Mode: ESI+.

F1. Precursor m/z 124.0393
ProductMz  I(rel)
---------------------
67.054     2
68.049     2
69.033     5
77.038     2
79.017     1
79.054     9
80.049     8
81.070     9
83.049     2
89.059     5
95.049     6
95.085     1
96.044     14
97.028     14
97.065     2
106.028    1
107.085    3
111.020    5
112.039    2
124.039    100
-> Tentatively nicotinic acid, O=C(O)c1cccnc1 (C6H5NO2, [M+H]+). It comes off at 91 s.

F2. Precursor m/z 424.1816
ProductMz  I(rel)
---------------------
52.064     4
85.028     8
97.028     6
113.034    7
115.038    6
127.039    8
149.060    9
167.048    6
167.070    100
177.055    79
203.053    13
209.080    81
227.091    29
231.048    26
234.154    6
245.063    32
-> Tentatively COc1cc(C(O)C(CO)OC2OC(CO)C(O)C(O)C2O)cc(OC)c1O or a related isomer (C17H26O11, [M+NH4]+). Estimated probability 0.50. It comes off at 91 s.
Structure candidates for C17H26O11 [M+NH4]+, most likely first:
COc1cc(C(O)C(O)CO)cc(OC)c1OC1OC(CO)C(O)C(O)C1O: 0.15
COc1cc(C(O)C(CO)OC2OC(CO)C(O)C(O)C2O)cc(OC)c1O: 0.13
COc1cc(C(OC2OC(CO)C(O)C(O)C2O)C(O)CO)cc(OC)c1O: 0.12
COc1cc(C(O)C(O)COC2OC(CO)C(O)C(O)C2O)cc(OC)c1O: 0.03
not listed: 0.57
Peak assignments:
85.028 C4H5O2+
97.028 C5H5O2+
115.038 C5H7O3+
127.039 C6H7O3+
149.060 C9H9O2+
167.048 C12H7O+
167.070 C9H11O3+
177.055 C10H9O3+
209.080 C11H13O4+
227.091 C11H15O5+

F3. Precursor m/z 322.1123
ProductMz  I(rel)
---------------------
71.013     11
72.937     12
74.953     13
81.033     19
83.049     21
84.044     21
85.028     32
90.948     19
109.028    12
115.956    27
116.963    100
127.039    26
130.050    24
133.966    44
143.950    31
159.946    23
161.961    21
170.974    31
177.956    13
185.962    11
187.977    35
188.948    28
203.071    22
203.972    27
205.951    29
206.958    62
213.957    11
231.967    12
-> Fragments with one fitting formula: 130.050 C5H8NO3+, 109.028 C6H5O2+, 85.028 C4H5O2+, 84.044 C4H6NO+, 71.013 C3H3O2+. It comes off at 92 s.

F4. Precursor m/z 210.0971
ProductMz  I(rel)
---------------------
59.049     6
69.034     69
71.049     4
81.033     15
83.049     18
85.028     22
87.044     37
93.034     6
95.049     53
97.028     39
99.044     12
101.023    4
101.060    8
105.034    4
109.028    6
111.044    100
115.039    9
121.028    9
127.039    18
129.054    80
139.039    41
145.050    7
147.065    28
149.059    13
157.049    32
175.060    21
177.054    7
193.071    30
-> Tentatively Quinic acid, O=C(O)C1(O)CC(O)C(O)C(O)C1 or a related isomer (C7H12O6, [M+NH4]+). Estimated probability 0.58. It comes off at 93 s.
Structure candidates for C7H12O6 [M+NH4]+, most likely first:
Quinic acid, O=C(O)C1(O)CC(O)C(O)C(O)C1: 0.35
1,2,3,4-tetrahydroxycyclohexane-1-carboxylic acid, O=C(O)C1(O)CCC(O)C(O)C1O: 0.04
not listed: 0.61
Peak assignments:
59.049 C3H7O+
69.034 C4H5O+
71.049 C4H7O+
81.033 C5H5O+
83.049 C5H7O+
85.028 C4H5O2+
87.044 C4H7O2+
93.034 C6H5O+
95.049 C6H7O+
97.028 C5H5O2+
99.044 C5H7O2+
101.023 C4H5O3+
101.060 C5H9O2+
109.028 C6H5O2+
111.044 C6H7O2+ loss of CH9NO4
115.039 C5H7O3+ loss of C2H9NO3
121.028 C7H5O2+ loss of H11NO4
127.039 C6H7O3+ loss of CH9NO3
129.054 C6H9O3+ loss of CH7NO3
139.039 C7H7O3+ loss of H9NO3
145.050 C6H9O4+ loss of CH7NO2
147.065 C6H11O4+ loss of CH5NO2
157.049 C7H9O4+ loss of 2 H2O + NH3
175.060 C7H11O5+ loss of H2O + NH3
193.071 C7H13O6+ loss of NH3

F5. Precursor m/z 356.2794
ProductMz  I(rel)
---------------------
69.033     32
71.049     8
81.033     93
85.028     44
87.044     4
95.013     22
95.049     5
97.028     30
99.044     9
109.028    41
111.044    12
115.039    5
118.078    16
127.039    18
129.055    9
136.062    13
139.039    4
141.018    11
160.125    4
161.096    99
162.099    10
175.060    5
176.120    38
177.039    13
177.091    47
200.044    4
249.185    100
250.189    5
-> Best ion formula, uncertain: C20H38NO4+. A better scan would help confirm this. Estimated probability 0.76. It comes off at 93 s.
Peak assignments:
69.033 C4H5O+
71.049 C4H7O+
81.033 C5H5O+
85.028 C4H5O2+
87.044 C4H7O2+
95.013 C5H3O2+
95.049 C6H7O+
97.028 C5H5O2+
99.044 C5H7O2+
109.028 C6H5O2+
111.044 C6H7O2+
115.039 C5H7O3+
118.078 C9H10+•
127.039 C6H7O3+
129.055 C6H9O3+
139.039 C7H7O3+
141.018 C6H5O4+
161.096 C11H13O+
176.120 C12H16O+•
177.091 C11H13O2+

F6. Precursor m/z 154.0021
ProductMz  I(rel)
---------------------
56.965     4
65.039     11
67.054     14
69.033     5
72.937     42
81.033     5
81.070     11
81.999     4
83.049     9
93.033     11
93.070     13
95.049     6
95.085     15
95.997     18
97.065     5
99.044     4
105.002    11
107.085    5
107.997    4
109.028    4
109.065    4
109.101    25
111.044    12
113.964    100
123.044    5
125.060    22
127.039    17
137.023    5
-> No annotation. It comes off at 93 s.

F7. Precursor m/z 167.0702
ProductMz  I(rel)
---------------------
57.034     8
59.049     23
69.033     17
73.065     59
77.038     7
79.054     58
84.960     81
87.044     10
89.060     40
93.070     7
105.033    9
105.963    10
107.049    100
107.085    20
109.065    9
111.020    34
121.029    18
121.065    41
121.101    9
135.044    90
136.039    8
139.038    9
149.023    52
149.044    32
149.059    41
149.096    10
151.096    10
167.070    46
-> The ion is C9H11O3+. A better scan would help confirm this. Estimated probability 0.97. It comes off at 94 s.
Peak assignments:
57.034 C3H5O+
59.049 C3H7O+
69.033 C4H5O+ loss of C5H6O2
77.038 C6H5+ loss of C3H6O3
79.054 C6H7+ loss of C3H4O3
87.044 C4H7O2+ loss of C5H4O
93.070 C7H9+ loss of C2H2O3
105.033 C7H5O+ loss of C2H6O2
107.049 C7H7O+ loss of C2H4O2
109.065 C7H9O+ loss of C2H2O2
121.029 C7H5O2+ loss of C2H6O
121.065 C8H9O+ loss of CH2O2
135.044 C8H7O2+ loss of CH4O
139.038 C7H7O3+ loss of C2H4
149.059 C9H9O2+ loss of H2O
167.070 C9H11O3+ precursor

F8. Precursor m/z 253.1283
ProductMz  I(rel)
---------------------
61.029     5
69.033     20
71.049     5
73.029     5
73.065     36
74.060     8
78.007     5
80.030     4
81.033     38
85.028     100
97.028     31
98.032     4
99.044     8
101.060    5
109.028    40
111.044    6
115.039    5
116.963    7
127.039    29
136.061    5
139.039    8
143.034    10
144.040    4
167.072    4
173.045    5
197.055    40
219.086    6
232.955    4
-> Best ion formula, uncertain: C10H21O7+. Estimated probability 0.66. It comes off at 95 s.
Structure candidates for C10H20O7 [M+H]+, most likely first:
2-(1-ethoxyethoxy)-6-(hydroxymethyl)oxane-3,4,5-triol, CCOC(C)OC1OC(CO)C(O)C(O)C1O: 0.06
2-(3-hydroxybutoxy)-6-(hydroxymethyl)oxane-3,4,5-triol, CC(O)CCOC1OC(CO)C(O)C(O)C1O: 0.03
COC(C)(C)OC1OC(CO)C(O)C(O)C1O: 0.03
not listed: 0.88
Peak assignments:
61.029 C2H5O2+
69.033 C4H5O+
71.049 C4H7O+
73.029 C3H5O2+
73.065 C4H9O+
81.033 C5H5O+
85.028 C4H5O2+
97.028 C5H5O2+
99.044 C5H7O2+
101.060 C5H9O2+
109.028 C6H5O2+
111.044 C6H7O2+
115.039 C5H7O3+
127.039 C6H7O3+
139.039 C7H7O3+
173.045 C7H9O5+ loss of C3H12O2
219.086 C9H15O6+ loss of CH6O

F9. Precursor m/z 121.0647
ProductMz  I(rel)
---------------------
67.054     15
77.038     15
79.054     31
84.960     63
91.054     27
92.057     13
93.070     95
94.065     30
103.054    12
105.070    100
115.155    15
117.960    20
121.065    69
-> The ion is C8H9O+. It comes off at 95 s.

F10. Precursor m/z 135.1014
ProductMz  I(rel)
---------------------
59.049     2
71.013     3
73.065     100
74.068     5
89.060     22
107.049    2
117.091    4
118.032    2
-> Likely 2-(2-Ethoxyethoxy)ethanol, CCOCCOCCO (C6H14O3, [M+H]+). Class: Organooxygen compounds. Estimated probability 0.80. It comes off at 96 s.
Structure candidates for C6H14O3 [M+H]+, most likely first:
2-(2-Ethoxyethoxy)ethanol, CCOCCOCCO: 0.80
not listed: 0.20
Peak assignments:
73.065 C4H9O+ (*CCOCC)
89.060 C4H9O2+ loss of C2H6O

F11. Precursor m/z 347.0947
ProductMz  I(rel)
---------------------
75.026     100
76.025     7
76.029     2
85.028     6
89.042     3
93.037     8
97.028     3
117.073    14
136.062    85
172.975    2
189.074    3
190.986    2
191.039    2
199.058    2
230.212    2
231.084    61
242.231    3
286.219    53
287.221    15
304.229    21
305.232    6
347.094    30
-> The ion is C12H20NaO10+. This ion alone may not settle the call. Much of the strong signal is not assigned to this ion. It comes off at 96 s.

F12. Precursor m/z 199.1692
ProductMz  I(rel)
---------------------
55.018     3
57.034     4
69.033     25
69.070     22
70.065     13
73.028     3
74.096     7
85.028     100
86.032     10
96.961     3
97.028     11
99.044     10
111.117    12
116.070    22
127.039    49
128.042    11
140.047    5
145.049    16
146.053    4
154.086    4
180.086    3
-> Fragments with one fitting formula: 111.117 C8H15+, 85.028 C4H5O2+, 69.070 C5H9+. It comes off at 96 s.

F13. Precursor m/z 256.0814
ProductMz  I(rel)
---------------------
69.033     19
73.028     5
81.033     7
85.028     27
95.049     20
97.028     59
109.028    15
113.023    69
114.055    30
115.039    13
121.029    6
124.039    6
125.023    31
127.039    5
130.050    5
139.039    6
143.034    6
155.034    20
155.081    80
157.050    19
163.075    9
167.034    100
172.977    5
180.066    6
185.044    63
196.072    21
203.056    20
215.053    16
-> Best ion formula, uncertain: C11H14NO6+. Estimated probability 0.65. It comes off at 97 s.
Peak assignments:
69.033 C4H5O+
73.028 C3H5O2+
81.033 C5H5O+
85.028 C4H5O2+
95.049 C6H7O+
97.028 C5H5O2+
109.028 C6H5O2+
113.023 C5H5O3+
114.055 C5H8NO2+
115.039 C5H7O3+
121.029 C7H5O2+
124.039 C6H6NO2+
125.023 C6H5O3+
127.039 C6H7O3+
130.050 C5H8NO3+
139.039 C7H7O3+
143.034 C6H7O4+
155.034 C7H7O4+
157.050 C7H9O4+ loss of C4H5NO2
163.075 C10H11O2+ loss of CH3NO4
167.034 C8H7O4+ loss of C3H7NO2
180.066 C9H10NO3+ loss of C2H4O3
185.044 C8H9O5+ loss of C3H5NO
196.072 C10H12O4+•

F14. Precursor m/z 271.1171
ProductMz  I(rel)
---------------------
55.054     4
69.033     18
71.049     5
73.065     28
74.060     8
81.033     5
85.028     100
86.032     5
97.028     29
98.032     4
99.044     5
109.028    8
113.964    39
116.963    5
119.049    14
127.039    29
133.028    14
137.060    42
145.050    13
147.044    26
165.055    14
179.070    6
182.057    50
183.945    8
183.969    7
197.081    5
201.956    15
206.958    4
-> C13H19O6+; most likely C13H18O6 as [M+H]+. No structure assigned. Estimated probability 0.76. It comes off at 97 s.
Structure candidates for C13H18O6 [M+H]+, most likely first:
Cc1ccc(OC2OC(CO)C(O)C(O)C2O)cc1: 0.10
3-Methylphenyl hexopyranoside, Cc1cccc(OC2OC(CO)C(O)C(O)C2O)c1: 0.04
not listed: 0.86
Peak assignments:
55.054 C4H7+
69.033 C4H5O+
71.049 C4H7O+
73.065 C4H9O+
81.033 C5H5O+
85.028 C4H5O2+
97.028 C5H5O2+
99.044 C5H7O2+
109.028 C6H5O2+
119.049 C8H7O+
127.039 C6H7O3+
133.028 C8H5O2+
137.060 C8H9O2+
145.050 C6H9O4+
147.044 C9H7O2+
165.055 C9H9O3+
179.070 C10H11O3+ loss of C3H8O3
182.057 C9H10O4+•
197.081 C10H13O4+ loss of C3H6O2

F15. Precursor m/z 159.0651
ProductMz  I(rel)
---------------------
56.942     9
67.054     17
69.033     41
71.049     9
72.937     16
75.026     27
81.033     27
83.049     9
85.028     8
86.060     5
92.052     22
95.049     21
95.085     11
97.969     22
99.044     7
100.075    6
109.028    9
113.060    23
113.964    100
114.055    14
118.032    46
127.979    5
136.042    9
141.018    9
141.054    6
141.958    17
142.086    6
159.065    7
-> C7H11O4+; most likely C7H10O4 as [M+H]+. No structure assigned. Much of the strong signal is not assigned to this ion. It comes off at 97 s.

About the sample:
Listed for the study as a whole: Bacteria, Fungi
Acquired on: Q Exactive Plus
Material: wood shavings extract
Extract: 50% methanol soak
Method: reverse phase LC-MS/MS, Q Exactive Plus
Study: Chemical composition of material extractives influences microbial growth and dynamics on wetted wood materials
